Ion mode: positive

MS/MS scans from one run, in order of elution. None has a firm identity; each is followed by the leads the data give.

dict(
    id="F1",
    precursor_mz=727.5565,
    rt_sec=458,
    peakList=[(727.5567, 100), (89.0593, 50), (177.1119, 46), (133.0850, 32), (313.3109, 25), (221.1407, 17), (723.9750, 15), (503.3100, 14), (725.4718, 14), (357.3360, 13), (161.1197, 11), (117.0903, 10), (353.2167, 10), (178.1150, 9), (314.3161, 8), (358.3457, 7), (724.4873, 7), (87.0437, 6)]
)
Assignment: Assigned ions: 357.3360 C22H45O3+, 313.3109 C20H41O2+, 133.0850 C6H13O3+, 89.0593 C4H9O2+. Ion C38H79O12+, likely [M+H]+ of C38H78O12; structure open. (p = 0.78).
Chance of each structure for C38H78O12 [M+H]+: CCCCCCCCCCCCCCCCOCCOCCOCCOCCOCCOCCOCCOCCOCCOCCOCCO (38%); not listed (62%)

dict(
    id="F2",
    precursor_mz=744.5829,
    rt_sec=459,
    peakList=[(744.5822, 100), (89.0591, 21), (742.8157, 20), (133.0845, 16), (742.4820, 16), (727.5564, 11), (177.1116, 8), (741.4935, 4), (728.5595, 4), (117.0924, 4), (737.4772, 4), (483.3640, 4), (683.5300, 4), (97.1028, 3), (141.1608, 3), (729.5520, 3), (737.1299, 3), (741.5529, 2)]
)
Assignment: Losses from the precursor: NH3 to 727.5564. Main product ions: 727.5564 C38H79O12+, 683.5300 C36H75O11+, 89.0591 C4H9O2+. Tentatively CCCCCCCCCCCCCCCCOCCOCCOCCOCCOCCOCCOCCOCCOCCOCCOCCO or a related isomer (C38H78O12, [M+NH4]+).

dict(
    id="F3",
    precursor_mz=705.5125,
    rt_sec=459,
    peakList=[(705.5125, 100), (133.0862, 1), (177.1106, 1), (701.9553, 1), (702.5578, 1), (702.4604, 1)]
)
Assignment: Tentative composition C36H74NaO11+. Another ion of the same compound would help confirm this.

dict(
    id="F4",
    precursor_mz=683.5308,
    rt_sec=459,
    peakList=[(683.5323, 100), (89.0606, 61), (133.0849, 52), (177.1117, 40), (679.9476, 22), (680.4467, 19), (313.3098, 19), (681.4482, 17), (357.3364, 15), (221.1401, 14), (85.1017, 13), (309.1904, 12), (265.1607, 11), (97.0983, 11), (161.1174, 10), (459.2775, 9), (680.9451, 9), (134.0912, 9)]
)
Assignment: Tentative composition C36H75O11+. A better scan would help confirm this.

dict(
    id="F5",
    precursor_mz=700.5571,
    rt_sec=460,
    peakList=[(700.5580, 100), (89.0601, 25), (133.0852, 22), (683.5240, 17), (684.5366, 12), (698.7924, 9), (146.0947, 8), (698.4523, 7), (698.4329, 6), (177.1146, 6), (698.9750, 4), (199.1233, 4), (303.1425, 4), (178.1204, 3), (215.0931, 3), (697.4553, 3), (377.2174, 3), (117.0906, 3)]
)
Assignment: Tentative composition C36H78NO11+. (p = 0.78)

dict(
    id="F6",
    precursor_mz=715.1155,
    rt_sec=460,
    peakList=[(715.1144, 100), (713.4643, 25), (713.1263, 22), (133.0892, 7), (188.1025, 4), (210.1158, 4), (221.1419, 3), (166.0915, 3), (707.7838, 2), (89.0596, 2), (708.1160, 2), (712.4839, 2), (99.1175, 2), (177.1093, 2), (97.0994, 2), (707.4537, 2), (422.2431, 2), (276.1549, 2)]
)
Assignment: Low-mass fragments fit 99.1175 C7H15+, 89.0596 C4H9O2+.

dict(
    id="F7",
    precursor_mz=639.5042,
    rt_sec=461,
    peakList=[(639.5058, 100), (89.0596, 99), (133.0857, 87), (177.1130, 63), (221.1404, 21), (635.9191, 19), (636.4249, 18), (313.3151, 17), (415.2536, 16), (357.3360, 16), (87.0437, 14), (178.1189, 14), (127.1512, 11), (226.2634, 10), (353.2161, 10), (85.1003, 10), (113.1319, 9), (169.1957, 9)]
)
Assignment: Tentative composition C34H71O10+. A better scan would help confirm this. (p = 0.78).
Chance of each structure for C34H70O10 [M+H]+: CCCCCCCCCCCCCCCCOCCOCCOCCOCCOCCOCCOCCOCCOCCO (15%); CC(C)(C)OCCCCCCCCCCCCCCOCCOCCOCCOCCOCCOCCOCCOCCO (4%); not listed (81%)

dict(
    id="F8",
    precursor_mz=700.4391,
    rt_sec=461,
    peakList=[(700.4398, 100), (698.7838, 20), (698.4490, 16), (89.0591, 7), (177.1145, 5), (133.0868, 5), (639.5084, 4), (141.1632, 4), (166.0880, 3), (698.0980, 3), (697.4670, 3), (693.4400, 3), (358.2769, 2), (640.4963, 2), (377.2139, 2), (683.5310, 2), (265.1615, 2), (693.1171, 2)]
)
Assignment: Low-mass fragments fit 141.1632 C10H21+, 89.0591 C4H9O2+. Commonly read as 89.0591 (polyethylene glycol unit), though other structures fit.

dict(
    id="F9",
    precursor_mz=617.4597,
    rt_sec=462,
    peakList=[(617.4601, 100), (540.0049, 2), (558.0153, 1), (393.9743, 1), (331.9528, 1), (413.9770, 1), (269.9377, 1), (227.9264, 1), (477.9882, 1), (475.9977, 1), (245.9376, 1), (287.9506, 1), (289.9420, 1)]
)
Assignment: Ion formula C32H66NaO9+; adduct and structure open. Another ion of the same compound would help confirm this.

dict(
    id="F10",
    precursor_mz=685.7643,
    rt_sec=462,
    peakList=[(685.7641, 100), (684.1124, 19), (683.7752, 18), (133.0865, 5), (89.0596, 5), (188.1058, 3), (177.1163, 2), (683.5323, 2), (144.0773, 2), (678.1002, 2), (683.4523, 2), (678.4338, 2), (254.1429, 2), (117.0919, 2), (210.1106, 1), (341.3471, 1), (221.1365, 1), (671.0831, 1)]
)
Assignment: Low-mass fragments fit 133.0865 C6H13O3+, 89.0596 C4H9O2+. Commonly read as 133.0865 (polyethylene glycol unit), 89.0596 (polyethylene glycol unit), though other structures fit.

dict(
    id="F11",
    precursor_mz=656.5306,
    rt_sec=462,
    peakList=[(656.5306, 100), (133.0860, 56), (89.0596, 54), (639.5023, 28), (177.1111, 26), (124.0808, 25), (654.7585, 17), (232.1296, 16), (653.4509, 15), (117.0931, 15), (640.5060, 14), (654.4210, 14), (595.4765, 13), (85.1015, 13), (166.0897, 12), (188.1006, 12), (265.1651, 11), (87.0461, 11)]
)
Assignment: Losses from the precursor: NH3 to 639.5023. Assigned ions: 639.5023 C34H71O10+, 595.4765 C32H67O9+, 265.1651 C12H25O6+, 85.1015 C6H13+. Ion C34H74NO10+, likely [M+NH4]+ of C34H70O10; structure open.

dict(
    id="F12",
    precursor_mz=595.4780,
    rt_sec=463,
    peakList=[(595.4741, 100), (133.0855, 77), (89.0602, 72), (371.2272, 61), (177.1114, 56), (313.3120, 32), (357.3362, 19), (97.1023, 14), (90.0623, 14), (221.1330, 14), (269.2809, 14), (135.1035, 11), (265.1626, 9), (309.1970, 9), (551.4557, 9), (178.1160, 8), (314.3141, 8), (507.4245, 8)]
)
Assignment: Low-mass fragments fit 89.0602 C4H9O2+. Commonly read as 89.0602 (polyethylene glycol unit), though other structures fit.

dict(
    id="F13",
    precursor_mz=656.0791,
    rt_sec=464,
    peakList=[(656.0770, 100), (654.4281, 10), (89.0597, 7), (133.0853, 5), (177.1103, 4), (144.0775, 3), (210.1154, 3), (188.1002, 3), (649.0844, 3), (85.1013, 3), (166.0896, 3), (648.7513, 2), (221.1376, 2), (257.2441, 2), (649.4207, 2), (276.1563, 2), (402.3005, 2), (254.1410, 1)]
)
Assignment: Low-mass fragments fit 89.0597 C4H9O2+, 85.1013 C6H13+. Commonly read as 89.0597 (polyethylene glycol unit), though other structures fit.

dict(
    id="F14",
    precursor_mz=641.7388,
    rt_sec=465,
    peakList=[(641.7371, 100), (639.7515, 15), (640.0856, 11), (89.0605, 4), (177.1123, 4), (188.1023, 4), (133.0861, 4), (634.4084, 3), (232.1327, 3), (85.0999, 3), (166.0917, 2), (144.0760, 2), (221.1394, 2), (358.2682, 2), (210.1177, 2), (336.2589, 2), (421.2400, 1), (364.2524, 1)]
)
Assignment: Low-mass fragments fit 144.0760 C5H10N3O2+, 133.0861 C6H13O3+. Commonly read as 133.0861 (polyethylene glycol unit), though other structures fit.

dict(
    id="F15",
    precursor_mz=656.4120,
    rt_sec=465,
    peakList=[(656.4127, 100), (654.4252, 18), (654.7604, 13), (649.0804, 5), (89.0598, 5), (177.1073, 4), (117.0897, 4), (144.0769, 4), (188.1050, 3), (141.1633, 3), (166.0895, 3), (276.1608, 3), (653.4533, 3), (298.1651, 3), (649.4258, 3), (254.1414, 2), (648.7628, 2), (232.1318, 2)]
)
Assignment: Low-mass fragments fit 144.0769 C5H10N3O2+, 141.1633 C10H21+, 89.0598 C4H9O2+. Commonly read as 89.0598 (polyethylene glycol unit), though other structures fit.

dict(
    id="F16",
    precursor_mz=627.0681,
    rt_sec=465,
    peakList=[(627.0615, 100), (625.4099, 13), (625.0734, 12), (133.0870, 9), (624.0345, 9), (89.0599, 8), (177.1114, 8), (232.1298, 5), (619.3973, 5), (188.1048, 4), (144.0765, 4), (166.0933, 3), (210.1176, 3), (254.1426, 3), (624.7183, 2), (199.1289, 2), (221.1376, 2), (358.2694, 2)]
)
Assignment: Low-mass fragments fit 144.0765 C5H10N3O2+, 89.0599 C4H9O2+. Commonly read as 89.0599 (polyethylene glycol unit), though other structures fit.

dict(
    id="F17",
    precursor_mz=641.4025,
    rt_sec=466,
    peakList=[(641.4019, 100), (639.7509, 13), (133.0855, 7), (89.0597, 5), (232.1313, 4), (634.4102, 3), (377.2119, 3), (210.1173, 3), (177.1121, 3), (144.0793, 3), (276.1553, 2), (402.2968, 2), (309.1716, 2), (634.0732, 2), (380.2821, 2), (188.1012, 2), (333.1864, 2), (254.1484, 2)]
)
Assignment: Tentative composition C36H58NaO8+. A better scan would help confirm this.

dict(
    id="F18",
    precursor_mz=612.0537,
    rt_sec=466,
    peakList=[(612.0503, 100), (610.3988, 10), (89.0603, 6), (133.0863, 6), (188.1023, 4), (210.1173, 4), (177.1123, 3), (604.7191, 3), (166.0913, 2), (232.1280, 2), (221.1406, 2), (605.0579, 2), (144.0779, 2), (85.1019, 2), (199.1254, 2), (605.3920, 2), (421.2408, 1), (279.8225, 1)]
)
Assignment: Low-mass fragments fit 133.0863 C6H13O3+, 89.0603 C4H9O2+, 85.1019 C6H13+. Commonly read as 133.0863 (polyethylene glycol unit), 89.0603 (polyethylene glycol unit), though other structures fit.

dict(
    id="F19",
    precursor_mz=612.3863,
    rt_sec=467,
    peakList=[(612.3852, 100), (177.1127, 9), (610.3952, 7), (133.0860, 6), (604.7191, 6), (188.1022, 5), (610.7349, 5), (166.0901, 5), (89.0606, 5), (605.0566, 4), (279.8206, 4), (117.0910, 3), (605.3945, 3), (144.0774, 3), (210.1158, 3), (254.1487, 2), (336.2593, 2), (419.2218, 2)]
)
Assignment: Low-mass fragments fit 133.0860 C6H13O3+, 117.0910 C6H13O2+. Commonly read as 133.0860 (polyethylene glycol unit), though other structures fit.

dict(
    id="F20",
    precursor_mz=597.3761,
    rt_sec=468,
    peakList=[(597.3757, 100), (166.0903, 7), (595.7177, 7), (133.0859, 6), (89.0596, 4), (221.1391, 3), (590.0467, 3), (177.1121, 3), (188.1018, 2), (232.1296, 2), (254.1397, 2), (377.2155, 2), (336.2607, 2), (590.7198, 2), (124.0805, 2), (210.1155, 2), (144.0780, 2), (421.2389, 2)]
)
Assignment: Low-mass fragments fit 133.0859 C6H13O3+, 89.0596 C4H9O2+. Commonly read as 133.0859 (polyethylene glycol unit), 89.0596 (polyethylene glycol unit), though other structures fit.

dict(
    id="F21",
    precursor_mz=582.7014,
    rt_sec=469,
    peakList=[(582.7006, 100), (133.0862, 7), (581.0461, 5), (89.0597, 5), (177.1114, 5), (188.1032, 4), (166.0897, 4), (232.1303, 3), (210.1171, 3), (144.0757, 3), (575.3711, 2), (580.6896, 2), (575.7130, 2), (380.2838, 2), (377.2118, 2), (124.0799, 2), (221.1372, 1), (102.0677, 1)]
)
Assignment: Low-mass fragments fit 133.0862 C6H13O3+, 89.0597 C4H9O2+. Commonly read as 133.0862 (polyethylene glycol unit), 89.0597 (polyethylene glycol unit), though other structures fit.

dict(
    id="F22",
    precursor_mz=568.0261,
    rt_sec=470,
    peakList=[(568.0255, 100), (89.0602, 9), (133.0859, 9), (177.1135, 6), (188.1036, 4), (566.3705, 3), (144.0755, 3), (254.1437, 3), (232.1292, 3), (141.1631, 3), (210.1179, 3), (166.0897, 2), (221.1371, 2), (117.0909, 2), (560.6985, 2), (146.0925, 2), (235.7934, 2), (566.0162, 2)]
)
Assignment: Low-mass fragments fit 141.1631 C10H21+, 133.0859 C6H13O3+, 89.0602 C4H9O2+. Commonly read as 133.0859 (polyethylene glycol unit), 89.0602 (polyethylene glycol unit), though other structures fit.

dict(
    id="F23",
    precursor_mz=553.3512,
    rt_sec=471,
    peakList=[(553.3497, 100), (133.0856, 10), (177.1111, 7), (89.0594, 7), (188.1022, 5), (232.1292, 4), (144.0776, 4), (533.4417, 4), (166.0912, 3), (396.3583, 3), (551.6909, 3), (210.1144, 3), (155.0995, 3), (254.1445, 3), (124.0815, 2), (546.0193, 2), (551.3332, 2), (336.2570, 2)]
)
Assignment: Tentative composition C32H50NaO6+. A better scan would help confirm this.

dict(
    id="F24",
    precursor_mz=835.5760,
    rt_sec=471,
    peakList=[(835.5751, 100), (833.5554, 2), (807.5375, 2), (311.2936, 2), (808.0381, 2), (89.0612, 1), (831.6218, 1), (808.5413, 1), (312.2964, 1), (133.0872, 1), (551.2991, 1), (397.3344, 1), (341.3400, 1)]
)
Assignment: Tentative composition C42H84NaO14+. Another ion of the same compound would help confirm this.

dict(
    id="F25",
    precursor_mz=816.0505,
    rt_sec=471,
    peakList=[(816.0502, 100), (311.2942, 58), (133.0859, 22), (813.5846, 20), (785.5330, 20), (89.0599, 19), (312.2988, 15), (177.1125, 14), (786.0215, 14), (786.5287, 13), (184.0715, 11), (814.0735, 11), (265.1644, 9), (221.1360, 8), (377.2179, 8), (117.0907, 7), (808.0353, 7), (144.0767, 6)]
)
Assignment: Low-mass fragments fit 144.0767 C5H10N3O2+, 133.0859 C6H13O3+, 89.0599 C4H9O2+. Commonly read as 133.0859 (polyethylene glycol unit), 89.0599 (polyethylene glycol unit), though other structures fit.
